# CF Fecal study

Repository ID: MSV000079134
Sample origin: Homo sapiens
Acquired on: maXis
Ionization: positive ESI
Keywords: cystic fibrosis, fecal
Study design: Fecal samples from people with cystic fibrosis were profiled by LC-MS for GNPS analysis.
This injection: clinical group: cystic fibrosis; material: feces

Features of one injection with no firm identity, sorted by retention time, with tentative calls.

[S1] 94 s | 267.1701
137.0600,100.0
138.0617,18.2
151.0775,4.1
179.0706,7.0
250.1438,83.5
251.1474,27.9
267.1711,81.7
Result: [M+H]+ of C14H22N2O3, probably COc1cc(CCC(=O)NCCCCN)ccc1O. Class: Phenols. Estimated probability 0.70.
Annotated peaks: 137.0600 = C8H9O2+ (piece *Cc1ccc(O)c(OC)c1) | 179.0706 = C10H11O3+ (piece *C(=O)CCc1ccc(O)c(OC)c1) | 250.1438 = C14H20NO3+ loss of NH3 | 267.1711 = precursor
Candidates for C14H22N2O3 [M+H]+, with the chance of each: COc1cc(CCC(=O)NCCCCN)ccc1O 0.70 | something else 0.30

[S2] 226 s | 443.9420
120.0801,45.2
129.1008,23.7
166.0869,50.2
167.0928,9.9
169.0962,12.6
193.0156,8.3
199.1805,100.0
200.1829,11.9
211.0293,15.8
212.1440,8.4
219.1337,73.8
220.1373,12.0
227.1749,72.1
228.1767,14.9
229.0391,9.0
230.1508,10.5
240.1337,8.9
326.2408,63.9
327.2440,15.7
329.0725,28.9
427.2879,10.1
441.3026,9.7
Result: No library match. No formula scored well. By mass alone: 166.0869 C9H12NO2+, 120.0801 C8H10N+. Often a marker: 120.0801 (phenylalanine immonium); isomers are possible.

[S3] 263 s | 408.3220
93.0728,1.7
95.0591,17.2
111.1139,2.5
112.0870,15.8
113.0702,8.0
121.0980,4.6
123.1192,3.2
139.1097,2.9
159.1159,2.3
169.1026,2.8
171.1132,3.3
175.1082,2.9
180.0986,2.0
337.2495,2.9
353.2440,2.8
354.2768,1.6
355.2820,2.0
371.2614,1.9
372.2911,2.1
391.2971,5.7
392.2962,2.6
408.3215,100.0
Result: Best ion formula, uncertain: C23H42N3O3+. Estimated probability 0.56.
Annotated peaks: 112.0870 = C5H10N3+ | 113.0702 = C5H9N2O+ | 159.1159 = C12H15+ | 171.1132 = C8H15N2O2+ | 175.1082 = C7H15N2O3+ | 337.2495 = C19H33N2O3+ loss of C4H9N | 391.2971 = C23H39N2O3+ loss of NH3 | 408.3215 = precursor

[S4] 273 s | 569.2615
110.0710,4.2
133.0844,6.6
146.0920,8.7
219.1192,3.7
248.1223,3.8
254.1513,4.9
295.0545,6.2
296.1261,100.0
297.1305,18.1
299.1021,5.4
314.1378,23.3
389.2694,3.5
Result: Best ion formula, uncertain: C32H38N2NaO6+. Estimated probability 0.81.
Annotated peaks: 254.1513 = C15H21NNaO+ | 299.1021 = C16H15N2O4+ | 314.1378 = C18H20NO4+

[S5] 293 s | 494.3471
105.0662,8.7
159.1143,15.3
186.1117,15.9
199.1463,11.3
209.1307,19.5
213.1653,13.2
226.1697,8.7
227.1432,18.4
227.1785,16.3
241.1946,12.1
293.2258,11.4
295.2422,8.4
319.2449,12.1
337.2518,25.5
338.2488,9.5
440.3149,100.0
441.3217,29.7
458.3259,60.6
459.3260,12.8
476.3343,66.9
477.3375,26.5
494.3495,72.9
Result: C28H48NO6+; most likely C28H47NO6 as [M+H]+. No structure assigned. Class: Steroids and steroid derivatives. Estimated probability 0.88.
Annotated peaks: 186.1117 = C9H16NO3+ | 227.1432 = C16H19O+ | 227.1785 = C17H23+ | 241.1946 = C18H25+ | 440.3149 = C28H42NO3+ loss of 3 H2O | 441.3217 = C25H45O6+ loss of C3H3N | 458.3259 = C28H44NO4+ loss of 2 H2O | 476.3343 = C28H46NO5+ loss of H2O | 494.3495 = precursor

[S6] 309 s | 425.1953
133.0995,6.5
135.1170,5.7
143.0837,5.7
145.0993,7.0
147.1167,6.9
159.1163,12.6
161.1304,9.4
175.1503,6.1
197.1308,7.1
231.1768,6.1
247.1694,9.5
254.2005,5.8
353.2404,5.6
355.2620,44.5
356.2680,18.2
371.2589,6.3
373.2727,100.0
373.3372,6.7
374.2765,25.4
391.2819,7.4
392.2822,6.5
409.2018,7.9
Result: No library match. No formula scored well. By mass alone: 159.1163 C12H15+, 147.1167 C11H15+, 135.1170 C10H15+.

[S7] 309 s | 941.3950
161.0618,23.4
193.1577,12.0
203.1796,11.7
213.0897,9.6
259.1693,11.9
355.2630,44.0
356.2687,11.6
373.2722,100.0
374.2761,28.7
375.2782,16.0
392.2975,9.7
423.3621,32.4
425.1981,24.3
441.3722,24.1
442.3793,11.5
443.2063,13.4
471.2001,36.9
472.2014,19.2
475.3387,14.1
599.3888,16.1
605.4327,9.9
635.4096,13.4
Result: Best ion formula, uncertain: C52H61O16+. Estimated probability 0.54.
Annotated peaks: 193.1577 = C13H21O+ | 203.1796 = C15H23+ | 213.0897 = C14H13O2+ | 259.1693 = C17H23O2+ | 355.2630 = C24H35O2+ | 373.2722 = C24H37O3+ | 423.3621 = C30H47O+ | 441.3722 = C30H49O2+ | 442.3793 = C30H50O2+• | 443.2063 = C25H31O7+ | 471.2001 = C26H31O8+ | 472.2014 = C33H28O3+• | 475.3387 = C29H47O5+ | 599.3888 = C43H51O2+ | 635.4096 = C43H55O4+

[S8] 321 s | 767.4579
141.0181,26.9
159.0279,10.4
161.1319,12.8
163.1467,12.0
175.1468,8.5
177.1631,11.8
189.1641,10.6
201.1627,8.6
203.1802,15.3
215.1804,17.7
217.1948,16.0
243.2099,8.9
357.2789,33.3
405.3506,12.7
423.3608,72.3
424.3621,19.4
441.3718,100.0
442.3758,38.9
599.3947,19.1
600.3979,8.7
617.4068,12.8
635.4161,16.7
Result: Tentatively Soyasaponin IV, CC1(C)CC(O)C2(C)CCC3(C)C(=CCC4C5(C)CCC(OC6OC(C(=O)O)C(O)C(O)C6OC6OCC(O)C(O)C6O)C(C)(CO)C5CCC43C)C2C1 or a related isomer (C41H66O13, [M+H]+). Estimated probability 0.56.
Annotated peaks: 141.0181 = C6H5O4+ | 159.0279 = C6H7O5+ | 161.1319 = C12H17+ | 177.1631 = C13H21+ | 189.1641 = C14H21+ | 201.1627 = C15H21+ | 203.1802 = C15H23+ | 217.1948 = C16H25+ | 243.2099 = C18H27+ | 357.2789 = C24H37O2+ | 405.3506 = C30H45+ | 423.3608 = C30H47O+ | 441.3718 = C30H49O2+ | 599.3947 = C36H55O7+ loss of C5H12O6 | 635.4161 = C36H59O9+ loss of C5H8O4
Candidates for C41H66O13 [M+H]+, with the chance of each: Soyasaponin IV, CC1(C)CC(O)C2(C)CCC3(C)C(=CCC4C5(C)CCC(OC6OC(C(=O)O)C(O)C(O)C6OC6OCC(O)C(O)C6O)C(C)(CO)C5CCC43C)C2C1 0.16 | something else 0.84

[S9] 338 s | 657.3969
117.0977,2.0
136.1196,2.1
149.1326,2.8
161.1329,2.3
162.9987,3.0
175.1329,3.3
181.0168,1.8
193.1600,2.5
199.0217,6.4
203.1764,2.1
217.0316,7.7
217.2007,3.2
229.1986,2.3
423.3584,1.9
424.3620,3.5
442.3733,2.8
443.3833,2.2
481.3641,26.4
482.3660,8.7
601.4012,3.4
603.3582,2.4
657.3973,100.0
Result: Best ion formula, uncertain: C36H58NaO9+. Estimated probability 0.88.
Annotated peaks: 149.1326 = C11H17+ | 161.1329 = C12H17+ | 175.1329 = C9H19O3+ | 199.0217 = C6H8NaO6+ | 217.0316 = C6H10NaO7+ | 423.3584 = C28H48NaO+ | 443.3833 = C28H52NaO2+ | 481.3641 = C30H50NaO3+ loss of C6H8O6 | 657.3973 = precursor

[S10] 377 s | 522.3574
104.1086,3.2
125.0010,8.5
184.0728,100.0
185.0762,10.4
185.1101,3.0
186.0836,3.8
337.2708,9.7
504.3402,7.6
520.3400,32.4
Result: Best ion formula, uncertain: C26H53NO7P+. A better scan would help confirm this. Estimated probability 0.69.
Annotated peaks: 184.0728 = C5H15NO4P+

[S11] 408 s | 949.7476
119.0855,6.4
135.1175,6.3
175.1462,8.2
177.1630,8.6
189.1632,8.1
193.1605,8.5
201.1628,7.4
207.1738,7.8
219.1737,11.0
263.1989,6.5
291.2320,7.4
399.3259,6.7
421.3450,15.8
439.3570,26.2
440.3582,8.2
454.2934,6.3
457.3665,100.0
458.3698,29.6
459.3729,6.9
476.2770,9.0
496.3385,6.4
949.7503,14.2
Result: Best ion formula, uncertain: C60H101O8+. Estimated probability 0.75.
Annotated peaks: 119.0855 = C9H11+ | 135.1175 = C10H15+ | 177.1630 = C13H21+ | 189.1632 = C14H21+ | 201.1628 = C15H21+ | 207.1738 = C14H23O+ | 219.1737 = C15H23O+ | 263.1989 = C17H27O2+ | 291.2320 = C19H31O2+ | 399.3259 = C27H43O2+ | 421.3450 = C30H45O+ | 439.3570 = C30H47O2+ | 457.3665 = C30H49O3+ | 949.7503 = precursor

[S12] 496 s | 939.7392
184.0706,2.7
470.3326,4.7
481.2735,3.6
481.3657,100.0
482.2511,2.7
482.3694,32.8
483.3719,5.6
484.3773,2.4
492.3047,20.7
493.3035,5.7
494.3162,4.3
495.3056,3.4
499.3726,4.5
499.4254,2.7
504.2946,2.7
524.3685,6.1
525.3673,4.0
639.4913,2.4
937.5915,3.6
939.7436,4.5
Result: Best ion formula, uncertain: C60H100NaO6+. Estimated probability 0.60.
Annotated peaks: 499.3726 = C30H52NaO4+ | 939.7436 = precursor

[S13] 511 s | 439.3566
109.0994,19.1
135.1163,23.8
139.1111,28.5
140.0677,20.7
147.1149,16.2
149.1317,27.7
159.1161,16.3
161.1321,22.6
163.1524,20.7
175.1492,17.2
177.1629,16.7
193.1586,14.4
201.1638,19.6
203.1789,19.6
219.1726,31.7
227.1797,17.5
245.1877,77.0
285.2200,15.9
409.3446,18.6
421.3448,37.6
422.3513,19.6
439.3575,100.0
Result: Composition C30H47O2+; not identified further. Estimated probability 1.00.
Annotated peaks: 135.1163 = C10H15+ | 139.1111 = C9H15O+ | 149.1317 = C11H17+ | 159.1161 = C12H15+ | 161.1321 = C12H17+ | 177.1629 = C13H21+ | 193.1586 = C13H21O+ | 201.1638 = C15H21+ | 203.1789 = C15H23+ | 227.1797 = C17H23+ | 285.2200 = C20H29O+ loss of C10H18O | 409.3446 = C29H45O+ loss of CH2O | 421.3448 = C30H45O+ loss of H2O | 422.3513 = C30H46O+• | 439.3575 = precursor

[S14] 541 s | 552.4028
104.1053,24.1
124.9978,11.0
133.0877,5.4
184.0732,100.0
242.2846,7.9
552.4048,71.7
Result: Tentatively CCCCCCCCCCCCCCCCCCCC(=O)OCC(CO)OP(=O)([O-])OCC[N+](C)(C)C or a related isomer (C28H58NO7P, [M+H]+). Class: Glycerophospholipids. Estimated probability 0.50.
Annotated peaks: 184.0732 = C5H15NO4P+ | 242.2846 = C16H36N+ | 552.4048 = precursor

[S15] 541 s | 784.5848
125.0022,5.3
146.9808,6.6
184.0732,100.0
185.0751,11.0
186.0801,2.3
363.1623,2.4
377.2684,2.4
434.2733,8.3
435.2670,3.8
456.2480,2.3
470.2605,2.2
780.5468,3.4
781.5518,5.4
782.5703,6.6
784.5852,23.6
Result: C44H83NO8P+; most likely C44H82NO8P as [M+H]+. No structure assigned. Class: Glycerophospholipids. Estimated probability 0.92.
Annotated peaks: 184.0732 = C5H15NO4P+ | 784.5852 = precursor
